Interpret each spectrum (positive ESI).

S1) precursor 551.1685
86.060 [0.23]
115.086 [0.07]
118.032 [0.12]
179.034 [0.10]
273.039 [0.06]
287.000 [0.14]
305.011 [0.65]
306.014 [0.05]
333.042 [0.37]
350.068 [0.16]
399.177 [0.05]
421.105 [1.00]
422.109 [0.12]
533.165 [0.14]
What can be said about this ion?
Low-mass fragments fit 115.086 C5H11N2O+, 86.060 C4H8NO+. Tentative formulas, best first: C25H31N2O10S+ (89% of fragment height). RT = 266 s

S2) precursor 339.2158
79.054 [0.12] = C6H7+
81.070 [0.22] = C6H9+
91.054 [0.14] = C7H7+
93.070 [0.23] = C7H9+
95.085 [0.14] = C7H11+
105.070 [0.16] = C8H9+
107.085 [0.15] = C8H11+
119.085 [0.20] = C9H11+
121.101 [0.15] = C9H13+
131.085 [0.25] = C10H11+
133.101 [0.22] = C10H13+
135.080 [0.16] = C9H11O+
145.101 [0.31] = C11H13+ loss of C8H18O5
157.101 [0.19] = C12H13+ loss of C7H18O5
159.117 [0.18] = C12H15+ loss of C7H16O5
161.096 [0.13] = C11H13O+ loss of C8H18O4
163.111 [0.13] = C11H15O+ loss of C8H16O4
169.101 [0.28] = C13H13+ loss of C6H18O5
171.116 [0.12] = C13H15+ loss of C6H16O5
173.096 [0.20] = C12H13O+ loss of C7H18O4
175.111 [0.14] = C12H15O+ loss of C7H16O4
187.111 [0.27]
205.122 [0.14] = C13H17O2+ loss of C6H14O3
211.148 [0.16] = C16H19+ loss of C3H12O5
225.163 [0.22] = C17H21+ loss of C2H10O5
235.148 [0.19] = C18H19+ loss of CH12O5
247.169 [0.18] = C16H23O2+ loss of C3H8O3
253.158 [0.38] = C18H21O+ loss of CH10O4
259.060 [1.00]
263.091 [0.14]
271.169 [0.51] = C18H23O2+ loss of CH8O3
287.038 [0.27]
289.179 [0.15] = C18H25O3+ loss of CH6O2
296.043 [0.19]
322.106 [0.21]
333.027 [0.50]
What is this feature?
C19H31O5+; most likely C19H30O5 as [M+H]+. No structure assigned. RT = 270 s

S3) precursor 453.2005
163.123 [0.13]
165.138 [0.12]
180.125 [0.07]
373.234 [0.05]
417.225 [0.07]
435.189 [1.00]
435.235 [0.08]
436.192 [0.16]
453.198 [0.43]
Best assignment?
Best ion formula, uncertain: C25H29N2O6+. This scan alone may not settle the call. RT = 270 s

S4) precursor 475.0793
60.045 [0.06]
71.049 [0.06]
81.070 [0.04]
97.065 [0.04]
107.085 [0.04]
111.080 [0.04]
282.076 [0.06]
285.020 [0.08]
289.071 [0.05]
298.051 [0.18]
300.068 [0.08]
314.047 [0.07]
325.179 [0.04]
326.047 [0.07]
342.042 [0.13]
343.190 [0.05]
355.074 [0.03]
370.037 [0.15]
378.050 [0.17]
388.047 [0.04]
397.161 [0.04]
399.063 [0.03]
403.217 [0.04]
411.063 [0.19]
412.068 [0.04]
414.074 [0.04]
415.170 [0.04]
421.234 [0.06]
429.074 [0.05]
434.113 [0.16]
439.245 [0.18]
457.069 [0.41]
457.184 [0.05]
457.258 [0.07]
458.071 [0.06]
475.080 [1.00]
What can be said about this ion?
Mass differences fit H2O to 457.069, CH2O2 to 429.074, CH2O2 + H2O to 411.063. Low-mass fragments fit 111.080 C7H11O+, 107.085 C8H11+, 97.065 C6H9O+, 81.070 C6H9+, 71.049 C4H7O+, 60.045 C2H6NO+. RT = 273 s

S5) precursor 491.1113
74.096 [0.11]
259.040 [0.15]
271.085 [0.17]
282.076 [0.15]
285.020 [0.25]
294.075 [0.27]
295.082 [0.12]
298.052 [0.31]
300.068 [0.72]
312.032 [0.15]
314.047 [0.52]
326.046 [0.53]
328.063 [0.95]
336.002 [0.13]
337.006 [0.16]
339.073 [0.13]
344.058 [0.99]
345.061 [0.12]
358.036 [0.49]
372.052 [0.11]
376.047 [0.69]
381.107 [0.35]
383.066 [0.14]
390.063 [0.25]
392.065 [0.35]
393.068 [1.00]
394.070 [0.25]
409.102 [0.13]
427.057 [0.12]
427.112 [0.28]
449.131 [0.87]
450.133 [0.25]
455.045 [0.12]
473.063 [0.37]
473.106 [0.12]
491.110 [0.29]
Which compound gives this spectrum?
Likely iron adduct ion: FeC15H33NO11S+. This scan alone may not settle the call. RT = 273 s

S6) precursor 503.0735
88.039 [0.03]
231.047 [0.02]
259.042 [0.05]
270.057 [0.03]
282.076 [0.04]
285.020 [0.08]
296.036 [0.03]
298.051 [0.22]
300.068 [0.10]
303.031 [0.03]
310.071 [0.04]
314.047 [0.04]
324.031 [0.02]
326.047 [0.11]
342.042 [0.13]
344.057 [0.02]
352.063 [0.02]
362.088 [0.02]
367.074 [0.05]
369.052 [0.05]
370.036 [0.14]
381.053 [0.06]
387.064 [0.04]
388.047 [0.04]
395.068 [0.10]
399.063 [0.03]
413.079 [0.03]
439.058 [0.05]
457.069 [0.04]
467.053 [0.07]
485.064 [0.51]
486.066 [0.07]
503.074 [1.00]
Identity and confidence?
Mass differences fit H2O to 485.064, 2 H2O to 467.053. Low-mass fragments fit 88.039 C3H6NO2+. RT = 275 s

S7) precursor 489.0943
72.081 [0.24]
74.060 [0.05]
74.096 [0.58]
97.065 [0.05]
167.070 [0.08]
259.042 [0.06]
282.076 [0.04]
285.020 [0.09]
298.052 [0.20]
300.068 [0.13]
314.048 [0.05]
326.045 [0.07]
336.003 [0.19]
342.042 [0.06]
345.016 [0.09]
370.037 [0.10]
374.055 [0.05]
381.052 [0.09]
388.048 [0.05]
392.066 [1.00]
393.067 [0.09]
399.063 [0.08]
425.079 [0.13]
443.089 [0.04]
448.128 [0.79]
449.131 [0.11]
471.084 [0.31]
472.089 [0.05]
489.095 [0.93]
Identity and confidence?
Mass differences fit H2O to 471.084, CH2O2 + H2O to 425.079. Low-mass fragments fit 167.070 C9H11O3+, 74.096 C4H12N+, 72.081 C4H10N+. RT = 277 s

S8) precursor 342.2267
81.070 [0.18] = C6H9+
87.044 [0.18] = C4H7O2+
95.085 [0.20] = C7H11+
107.085 [0.16] = C8H11+
109.101 [0.37] = C8H13+
119.085 [0.19] = C9H11+
121.101 [0.12] = C9H13+
123.044 [0.12] = C7H7O2+
133.101 [0.16] = C10H13+
139.075 [0.21] = C8H11O2+
145.101 [0.35] = C11H13+ loss of C7H19NO5
147.117 [0.14] = C11H15+ loss of C7H17NO5
156.102 [0.15] = C8H14NO2+ loss of C10H18O3
157.101 [0.19] = C12H13+ loss of C6H19NO5
159.116 [0.22] = C12H15+ loss of C6H17NO5
173.096 [0.45] = C12H13O+ loss of C6H19NO4
185.132 [0.24] = C14H17+ loss of C4H15NO5
187.148 [0.39] = C14H19+ loss of C4H13NO5
191.106 [0.18]
199.148 [0.17] = C15H19+ loss of C3H13NO5
201.164 [0.14] = C15H21+ loss of C3H11NO5
229.158 [0.47] = C16H21O+ loss of C2H11NO4
247.169 [0.40] = C16H23O2+ loss of C2H9NO3
278.050 [0.46]
279.174 [0.12]
289.180 [0.19] = C18H25O3+ loss of 2 H2O + NH3
297.184 [0.25]
301.074 [1.00]
301.140 [0.91]
302.078 [0.17]
302.144 [0.12]
307.192 [0.62]
319.076 [0.24]
324.089 [0.19]
325.068 [0.14]
325.179 [0.38]
Annotation?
C18H32NO5+; most likely C18H28O5 as [M+NH4]+. No structure assigned. RT = 299 s

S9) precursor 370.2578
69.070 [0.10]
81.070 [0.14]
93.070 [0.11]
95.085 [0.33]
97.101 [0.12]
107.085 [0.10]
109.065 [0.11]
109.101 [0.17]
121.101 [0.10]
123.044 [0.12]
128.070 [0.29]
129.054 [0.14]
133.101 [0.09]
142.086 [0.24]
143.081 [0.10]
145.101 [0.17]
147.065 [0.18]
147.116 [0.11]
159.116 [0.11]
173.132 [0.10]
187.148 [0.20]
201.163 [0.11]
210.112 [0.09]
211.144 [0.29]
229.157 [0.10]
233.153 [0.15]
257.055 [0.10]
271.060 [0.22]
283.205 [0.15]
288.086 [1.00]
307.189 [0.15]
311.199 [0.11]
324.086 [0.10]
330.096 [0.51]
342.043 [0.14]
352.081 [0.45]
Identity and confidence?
Best ion formula, uncertain: C20H36NO5+. RT = 299 s

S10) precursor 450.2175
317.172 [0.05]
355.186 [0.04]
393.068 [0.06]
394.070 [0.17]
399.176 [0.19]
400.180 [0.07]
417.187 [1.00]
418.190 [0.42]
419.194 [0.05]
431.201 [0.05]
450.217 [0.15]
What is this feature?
C22H34NaO8+; most likely C22H34O8 as [M+Na]+. No structure assigned. What was isolated is the M+1 isotope of that ion. RT = 302 s

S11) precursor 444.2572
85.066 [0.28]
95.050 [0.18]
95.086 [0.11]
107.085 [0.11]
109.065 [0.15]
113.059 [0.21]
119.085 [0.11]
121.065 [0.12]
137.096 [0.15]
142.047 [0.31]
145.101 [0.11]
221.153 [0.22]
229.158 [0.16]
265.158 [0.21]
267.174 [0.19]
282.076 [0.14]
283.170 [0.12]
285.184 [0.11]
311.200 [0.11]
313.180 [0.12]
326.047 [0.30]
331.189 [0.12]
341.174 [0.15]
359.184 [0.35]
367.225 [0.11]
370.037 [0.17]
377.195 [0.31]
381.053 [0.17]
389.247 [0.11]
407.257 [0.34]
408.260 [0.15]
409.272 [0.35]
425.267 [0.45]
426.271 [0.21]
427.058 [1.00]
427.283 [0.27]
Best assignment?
Best ion formula, uncertain: C22H38NO8+. This scan alone may not settle the call. RT = 302 s

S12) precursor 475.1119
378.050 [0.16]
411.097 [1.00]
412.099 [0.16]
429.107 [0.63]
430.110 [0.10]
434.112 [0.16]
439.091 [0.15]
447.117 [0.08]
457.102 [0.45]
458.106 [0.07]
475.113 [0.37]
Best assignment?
Mass differences fit H2O to 457.102, 2 H2O to 439.091, CH2O2 to 429.107, CH2O2 + H2O to 411.097. RT = 306 s

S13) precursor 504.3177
81.070 [0.31] = C6H9+
91.054 [0.15] = C7H7+
93.070 [0.27] = C7H9+
95.049 [1.00] = C6H7O+
95.085 [0.23] = C7H11+
105.070 [0.28] = C8H9+
107.085 [0.27] = C8H11+
109.065 [0.31] = C7H9O+
109.101 [0.22] = C8H13+
111.044 [0.23] = C6H7O2+
119.085 [0.30] = C9H11+
121.065 [0.25] = C8H9O+
121.101 [0.20] = C9H13+
123.117 [0.24] = C9H15+
131.085 [0.14] = C10H11+
133.101 [0.40] = C10H13+
135.116 [0.17] = C10H15+
139.039 [0.14] = C7H7O3+
145.101 [0.20] = C11H13+
147.116 [0.32] = C11H15+
157.049 [0.52] = C7H9O4+
159.116 [0.13] = C12H15+
161.132 [0.14] = C12H17+
173.132 [0.13] = C13H17+
183.065 [0.19] = C9H11O4+
187.148 [0.17] = C14H19+
189.163 [0.59] = C14H21+
201.075 [0.13] = C9H13O5+
203.179 [0.13] = C15H23+
241.106 [0.17] = C12H17O5+
247.059 [0.28] = C13H11O5+
271.060 [0.22]
273.132 [0.20] = C13H21O6+
307.059 [0.13]
377.231 [0.21] = C22H33O5+ loss of C3H13NO4
432.086 [0.20]
Best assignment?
Best ion formula, uncertain: C25H46NO9+. This ion alone may not settle the call. RT = 314 s

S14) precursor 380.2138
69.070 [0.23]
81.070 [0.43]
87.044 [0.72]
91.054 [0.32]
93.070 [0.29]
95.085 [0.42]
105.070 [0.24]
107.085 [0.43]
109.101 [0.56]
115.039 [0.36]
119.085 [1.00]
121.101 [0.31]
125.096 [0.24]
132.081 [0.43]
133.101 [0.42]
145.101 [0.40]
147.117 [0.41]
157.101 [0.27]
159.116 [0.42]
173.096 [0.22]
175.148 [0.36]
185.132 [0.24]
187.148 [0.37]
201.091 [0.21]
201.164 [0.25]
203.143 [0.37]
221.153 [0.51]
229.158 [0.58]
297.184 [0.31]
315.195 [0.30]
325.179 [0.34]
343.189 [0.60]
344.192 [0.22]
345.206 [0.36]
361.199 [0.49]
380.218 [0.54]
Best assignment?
Ion formula C21H31O6+; adduct and structure open. What was isolated is the M+1 isotope of that ion. RT = 315 s

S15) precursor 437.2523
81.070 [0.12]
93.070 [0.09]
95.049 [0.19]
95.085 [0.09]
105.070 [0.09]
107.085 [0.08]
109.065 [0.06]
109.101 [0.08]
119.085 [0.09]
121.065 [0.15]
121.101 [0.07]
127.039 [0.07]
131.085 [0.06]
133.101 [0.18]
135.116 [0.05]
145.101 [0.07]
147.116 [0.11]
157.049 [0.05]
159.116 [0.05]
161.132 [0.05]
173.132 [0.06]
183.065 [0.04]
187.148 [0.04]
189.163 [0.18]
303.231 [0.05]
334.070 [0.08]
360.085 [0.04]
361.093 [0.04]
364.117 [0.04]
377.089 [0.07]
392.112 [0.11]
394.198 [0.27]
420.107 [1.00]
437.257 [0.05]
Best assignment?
Low-mass fragments fit 173.132 C13H17+, 157.049 C7H9O4+, 147.116 C11H15+, 145.101 C11H13+, 135.116 C10H15+, 133.101 C10H13+, 131.085 C10H11+, 127.039 C6H7O3+, 121.101 C9H13+, 121.065 C8H9O+, 119.085 C9H11+, 109.101 C8H13+, 109.065 C7H9O+, 107.085 C8H11+, 105.070 C8H9+, 95.085 C7H11+, 95.049 C6H7O+, 93.070 C7H9+, 81.070 C6H9+. RT = 316 s

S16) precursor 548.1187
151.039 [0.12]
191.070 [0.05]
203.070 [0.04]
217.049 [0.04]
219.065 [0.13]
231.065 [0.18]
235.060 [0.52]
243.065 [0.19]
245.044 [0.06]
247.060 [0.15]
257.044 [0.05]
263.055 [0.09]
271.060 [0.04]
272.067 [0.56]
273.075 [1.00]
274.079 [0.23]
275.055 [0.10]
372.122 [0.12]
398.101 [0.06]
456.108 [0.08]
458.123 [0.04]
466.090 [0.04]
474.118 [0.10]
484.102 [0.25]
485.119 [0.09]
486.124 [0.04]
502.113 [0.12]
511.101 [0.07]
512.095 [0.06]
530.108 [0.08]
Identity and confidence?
Mass differences fit CH2O2 to 502.113. RT = 317 s

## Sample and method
Organism or sample type: Alternaria
Acquired on: Q Exactive
Method: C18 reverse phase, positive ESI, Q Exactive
Time: 3 weeks
Material: fungal culture extract
Extract: ethyl acetate
Title: Chemical and Genetic Fungal Diversity
Accession: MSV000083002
